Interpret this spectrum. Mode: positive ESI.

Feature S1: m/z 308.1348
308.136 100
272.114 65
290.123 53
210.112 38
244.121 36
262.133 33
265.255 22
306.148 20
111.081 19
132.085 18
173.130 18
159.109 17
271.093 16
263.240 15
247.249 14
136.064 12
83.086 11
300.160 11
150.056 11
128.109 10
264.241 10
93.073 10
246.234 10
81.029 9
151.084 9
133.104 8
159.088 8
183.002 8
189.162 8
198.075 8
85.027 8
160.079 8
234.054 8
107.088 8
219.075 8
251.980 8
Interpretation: Ion formula probably C12H22NO8+. It comes off at 0.7 min.

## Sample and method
Sample origin: Mus musculus
Acquired on: maXis
Treatment: normal chow diet
Genotype: Iga knockout
Material: feces
Antibiotics: none
Extract: ethanol-water (9:1)
Time: 6 months
Method: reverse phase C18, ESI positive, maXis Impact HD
Strain: C57Bl/6
Health: no IgA
Data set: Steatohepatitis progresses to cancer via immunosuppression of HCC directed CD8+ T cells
